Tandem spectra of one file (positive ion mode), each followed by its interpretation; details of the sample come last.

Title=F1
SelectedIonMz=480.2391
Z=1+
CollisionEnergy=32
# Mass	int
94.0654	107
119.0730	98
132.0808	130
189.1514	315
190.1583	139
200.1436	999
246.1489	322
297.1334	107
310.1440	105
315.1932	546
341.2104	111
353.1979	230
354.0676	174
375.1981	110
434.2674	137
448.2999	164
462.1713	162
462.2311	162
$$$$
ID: Likely formula C23H39NO6S ([M+Na]+, ion C23H39NNaO6S+). A better scan would help confirm this. The spectrum may be mixed. Elutes at 711 s.
Peak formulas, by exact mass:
- 341.2104 C22H29O3+ loss of CH10NNaO3S
- 315.1932 C18H28NaO3+ loss of C5H11NO3S
- 310.1440 C14H25NNaO3S+ loss of C9H14O3
- 297.1334 C15H21O6+ loss of C8H18NNaS
- 246.1489 C15H20NO2+
- 200.1436 C14H18N+
- 190.1583 C13H20N+
- 189.1514 C13H19N+•
- 132.0808 C9H10N+
- 94.0654 C6H8N+

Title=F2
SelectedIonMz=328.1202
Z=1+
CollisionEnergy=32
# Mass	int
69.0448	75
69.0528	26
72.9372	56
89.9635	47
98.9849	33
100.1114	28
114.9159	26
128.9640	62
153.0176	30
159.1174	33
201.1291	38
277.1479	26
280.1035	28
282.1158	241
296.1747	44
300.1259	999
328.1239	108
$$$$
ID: Neutral losses: CO to 300.1259, CH2O2 to 282.1158. Small ions: 69.0448 C3H5N2+. Formula candidates: C15H22NO5S+ 0.09. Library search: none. Elutes at 716 s.

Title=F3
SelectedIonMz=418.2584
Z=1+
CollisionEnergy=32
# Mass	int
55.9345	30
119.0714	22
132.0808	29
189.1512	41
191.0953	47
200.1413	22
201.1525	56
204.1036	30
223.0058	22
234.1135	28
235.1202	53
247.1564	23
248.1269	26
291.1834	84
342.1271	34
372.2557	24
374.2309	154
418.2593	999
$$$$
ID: Small ions: 132.0808 C9H10N+. No confident formula. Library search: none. Elutes at 716 s.

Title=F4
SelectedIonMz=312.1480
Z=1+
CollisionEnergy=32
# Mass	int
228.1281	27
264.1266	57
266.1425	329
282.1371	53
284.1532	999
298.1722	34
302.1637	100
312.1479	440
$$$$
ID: Probably not a sample metabolite as such: calcium adduct ion, CaC14H26NO4+. Elutes at 713 s.

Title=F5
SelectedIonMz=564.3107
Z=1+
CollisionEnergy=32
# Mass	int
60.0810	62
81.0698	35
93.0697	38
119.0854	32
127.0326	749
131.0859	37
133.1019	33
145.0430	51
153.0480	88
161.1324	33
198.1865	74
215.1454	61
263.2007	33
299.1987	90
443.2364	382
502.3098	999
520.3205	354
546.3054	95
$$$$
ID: Neutral losses: CO2 to 520.3205. Small ions: 60.0810 C3H10N+. Formula candidates: C29H46N3O6S+ 0.30. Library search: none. Elutes at 713 s.

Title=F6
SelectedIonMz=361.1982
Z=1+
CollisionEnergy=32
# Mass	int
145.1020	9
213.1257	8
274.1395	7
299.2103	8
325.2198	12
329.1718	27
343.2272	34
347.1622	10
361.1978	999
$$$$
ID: Ion formula probably C19H30NaO5+. Elutes at 717 s.

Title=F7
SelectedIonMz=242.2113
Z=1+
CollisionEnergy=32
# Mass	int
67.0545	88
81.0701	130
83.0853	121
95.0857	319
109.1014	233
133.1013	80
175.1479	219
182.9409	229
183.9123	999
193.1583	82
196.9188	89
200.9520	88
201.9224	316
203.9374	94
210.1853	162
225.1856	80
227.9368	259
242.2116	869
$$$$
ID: The ion is C14H28NO2+. A better scan would help confirm this. Elutes at 714 s.

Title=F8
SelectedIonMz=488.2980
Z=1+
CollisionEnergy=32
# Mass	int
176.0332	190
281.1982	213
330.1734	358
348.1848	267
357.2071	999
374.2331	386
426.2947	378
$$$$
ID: Likely formula C26H43NO6 ([M+Na]+, ion C26H43NNaO6+). This ion alone may not settle the call. Elutes at 716 s.
Peak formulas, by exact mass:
- 374.2331 C22H32NO4+ loss of C4H11NaO2
- 281.1982 C16H27NO3+•

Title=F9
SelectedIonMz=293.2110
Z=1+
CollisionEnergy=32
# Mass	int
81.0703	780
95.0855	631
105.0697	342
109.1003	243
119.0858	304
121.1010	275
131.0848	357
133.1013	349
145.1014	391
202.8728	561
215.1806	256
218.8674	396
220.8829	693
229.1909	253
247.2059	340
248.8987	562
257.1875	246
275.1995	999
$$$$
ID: The ion is C18H29O3+. Elutes at 712 s.
Peak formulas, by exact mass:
- 247.2059 C17H27O+ loss of CH2O2
- 145.1014 C11H13+ loss of C7H16O3
- 133.1013 C10H13+ loss of C8H16O3
- 131.0848 C10H11+ loss of C8H18O3
- 121.1010 C9H13+ loss of C9H16O3
- 119.0858 C9H11+ loss of C9H18O3
- 109.1003 C8H13+ loss of C10H16O3
- 105.0697 C8H9+ loss of C10H20O3
- 95.0855 C7H11+ loss of C11H18O3
- 81.0703 C6H9+

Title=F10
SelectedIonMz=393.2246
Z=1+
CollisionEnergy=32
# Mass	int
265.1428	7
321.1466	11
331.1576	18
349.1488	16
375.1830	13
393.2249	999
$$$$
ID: The ion is C20H34NaO6+. A better scan would help confirm this. Elutes at 712 s.

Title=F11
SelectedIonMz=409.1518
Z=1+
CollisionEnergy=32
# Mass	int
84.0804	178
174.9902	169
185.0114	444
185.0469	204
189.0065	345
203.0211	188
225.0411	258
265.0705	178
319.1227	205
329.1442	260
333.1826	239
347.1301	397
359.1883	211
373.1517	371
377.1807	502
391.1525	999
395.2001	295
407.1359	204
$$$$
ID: Small ions: 84.0804 C5H10N+. Commonly read as 84.0804 (lysine or pipecolate immonium), though other structures fit. No confident formula. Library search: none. Elutes at 711 s.

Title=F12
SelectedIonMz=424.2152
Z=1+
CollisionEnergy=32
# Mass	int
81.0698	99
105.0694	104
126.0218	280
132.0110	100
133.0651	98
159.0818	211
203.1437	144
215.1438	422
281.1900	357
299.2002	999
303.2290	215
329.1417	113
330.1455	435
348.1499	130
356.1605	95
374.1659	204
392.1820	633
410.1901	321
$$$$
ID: Ion formula probably C22H34NO5S+. Elutes at 713 s.
Peak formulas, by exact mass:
- 329.1417 C16H25O5S+ loss of C6H9N
- 299.2002 C20H27O2+ loss of C2H7NO3S
- 281.1900 C20H25O+ loss of C2H9NO4S
- 215.1438 C15H19O+
- 203.1437 C14H19O+
- 133.0651 C9H9O+
- 132.0110 C4H6NO2S+
- 126.0218 C2H8NO3S+
- 105.0694 C8H9+
- 81.0698 C6H9+

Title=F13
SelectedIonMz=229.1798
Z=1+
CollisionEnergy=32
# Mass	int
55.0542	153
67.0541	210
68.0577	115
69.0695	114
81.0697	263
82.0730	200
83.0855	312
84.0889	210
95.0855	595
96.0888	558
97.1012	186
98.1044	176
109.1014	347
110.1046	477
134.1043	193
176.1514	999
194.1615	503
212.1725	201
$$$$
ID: Likely formula C13H24O3 ([M+H]+, ion C13H25O3+). Some main peaks are unassigned, so the spectrum may be mixed. The spectrum may be mixed. Elutes at 714 s.

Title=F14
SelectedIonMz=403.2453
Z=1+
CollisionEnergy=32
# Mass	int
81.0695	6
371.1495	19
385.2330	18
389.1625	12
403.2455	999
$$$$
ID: Ion formula probably C22H36NaO5+. Elutes at 714 s.

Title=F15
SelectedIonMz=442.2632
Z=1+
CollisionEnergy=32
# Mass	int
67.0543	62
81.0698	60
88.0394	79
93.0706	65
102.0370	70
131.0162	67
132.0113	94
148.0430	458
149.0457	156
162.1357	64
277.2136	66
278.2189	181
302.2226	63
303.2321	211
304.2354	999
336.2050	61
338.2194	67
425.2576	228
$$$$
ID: The ion is C23H40NO5S+. A better scan would help confirm this. Some main peaks are unassigned, so the spectrum may be mixed. Elutes at 711 s.

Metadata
Organism or sample type: Homo sapiens
Acquired on: Thermo Q Exactive HF-X Orbitrap
Birth outcome: Live birth
Material: seminal plasma
Clinical group: normal semen quality
Sample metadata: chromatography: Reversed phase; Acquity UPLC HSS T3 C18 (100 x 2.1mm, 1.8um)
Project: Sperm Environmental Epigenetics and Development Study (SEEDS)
